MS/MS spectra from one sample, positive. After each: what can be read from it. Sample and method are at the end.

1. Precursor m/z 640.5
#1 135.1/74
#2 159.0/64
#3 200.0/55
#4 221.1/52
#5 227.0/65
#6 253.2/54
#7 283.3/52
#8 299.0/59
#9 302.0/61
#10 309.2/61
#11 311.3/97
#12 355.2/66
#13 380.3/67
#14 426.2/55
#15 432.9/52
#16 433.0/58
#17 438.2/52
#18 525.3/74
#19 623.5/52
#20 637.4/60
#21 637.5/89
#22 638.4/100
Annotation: Main product ions: 355.2 C20H35O5+, 311.3 C20H39O2+. Ion formula probably C36H66NO8+. tR 10.8 min.

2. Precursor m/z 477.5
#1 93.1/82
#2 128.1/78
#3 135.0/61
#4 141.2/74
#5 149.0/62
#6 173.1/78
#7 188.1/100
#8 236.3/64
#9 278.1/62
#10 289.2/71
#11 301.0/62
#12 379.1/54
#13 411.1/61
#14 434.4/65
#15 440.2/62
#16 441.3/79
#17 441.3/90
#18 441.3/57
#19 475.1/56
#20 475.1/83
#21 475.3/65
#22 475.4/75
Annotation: Ion formula probably C34H69+. This ion alone may not settle the call. tR 11.0 min.

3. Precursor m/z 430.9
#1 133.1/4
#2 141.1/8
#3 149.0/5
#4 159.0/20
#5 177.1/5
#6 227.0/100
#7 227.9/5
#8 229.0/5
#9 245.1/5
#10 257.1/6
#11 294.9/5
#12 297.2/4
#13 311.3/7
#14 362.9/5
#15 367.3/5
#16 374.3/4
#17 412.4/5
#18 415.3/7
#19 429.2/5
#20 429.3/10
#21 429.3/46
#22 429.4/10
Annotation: Likely inorganic or metal-containing ion. This scan alone may not settle the call. Confidence 0.67. tR 11.3 min.

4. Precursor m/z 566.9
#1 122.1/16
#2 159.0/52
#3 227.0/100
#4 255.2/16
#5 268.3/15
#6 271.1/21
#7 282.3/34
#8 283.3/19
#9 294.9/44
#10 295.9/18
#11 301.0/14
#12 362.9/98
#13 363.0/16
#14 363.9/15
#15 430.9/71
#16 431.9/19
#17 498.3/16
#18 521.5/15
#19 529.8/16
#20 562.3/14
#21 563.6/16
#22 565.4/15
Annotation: Likely inorganic or metal-containing ion. This scan alone may not settle the call. Confidence 0.73. tR 11.5 min.

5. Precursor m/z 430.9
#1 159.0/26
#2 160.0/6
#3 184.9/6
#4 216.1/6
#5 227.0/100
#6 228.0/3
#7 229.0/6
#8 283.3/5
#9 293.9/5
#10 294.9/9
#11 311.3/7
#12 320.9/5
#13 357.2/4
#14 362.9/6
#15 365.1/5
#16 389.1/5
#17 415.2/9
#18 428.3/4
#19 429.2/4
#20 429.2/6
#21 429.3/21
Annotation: Likely inorganic or metal-containing ion. Confidence 0.80. tR 11.8 min.

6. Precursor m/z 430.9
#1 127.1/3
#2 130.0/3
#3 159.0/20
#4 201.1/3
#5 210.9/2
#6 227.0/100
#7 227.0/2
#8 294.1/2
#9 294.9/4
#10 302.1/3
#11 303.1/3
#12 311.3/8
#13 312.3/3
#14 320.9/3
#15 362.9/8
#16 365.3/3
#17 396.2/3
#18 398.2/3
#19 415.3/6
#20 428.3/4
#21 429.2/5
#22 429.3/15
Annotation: Likely inorganic or metal-containing ion. Confidence 0.80. tR 11.8 min.

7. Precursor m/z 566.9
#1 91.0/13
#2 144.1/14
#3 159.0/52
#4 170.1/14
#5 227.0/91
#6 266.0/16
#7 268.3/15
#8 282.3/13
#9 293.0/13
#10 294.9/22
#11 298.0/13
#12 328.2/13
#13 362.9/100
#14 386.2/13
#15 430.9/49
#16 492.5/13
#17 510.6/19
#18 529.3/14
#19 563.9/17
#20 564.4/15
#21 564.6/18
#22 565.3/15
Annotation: Likely inorganic or metal-containing ion. This scan alone may not settle the call. Confidence 0.57. tR 11.9 min.

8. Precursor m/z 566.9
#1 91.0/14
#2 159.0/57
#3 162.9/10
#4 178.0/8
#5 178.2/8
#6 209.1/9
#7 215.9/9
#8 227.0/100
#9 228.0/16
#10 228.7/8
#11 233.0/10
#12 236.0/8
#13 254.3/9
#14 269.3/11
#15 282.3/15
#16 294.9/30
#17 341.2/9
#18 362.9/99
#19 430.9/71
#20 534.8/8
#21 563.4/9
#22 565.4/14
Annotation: Likely inorganic or metal-containing ion. This scan alone may not settle the call. Confidence 0.53. tR 12.0 min.

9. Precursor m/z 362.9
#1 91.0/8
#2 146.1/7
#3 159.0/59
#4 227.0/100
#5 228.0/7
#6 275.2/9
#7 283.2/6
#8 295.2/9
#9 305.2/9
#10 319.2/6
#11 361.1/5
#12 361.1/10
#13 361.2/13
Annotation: Likely inorganic or metal-containing ion. Confidence 0.80. tR 12.2 min.

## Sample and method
Species: Cyanobacteria
MS platform: maXis
Preparation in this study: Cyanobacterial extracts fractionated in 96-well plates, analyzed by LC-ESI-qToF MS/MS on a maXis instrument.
Method: LC-ESI-qToF MS/MS, maXis
Project: Cyanobacteria
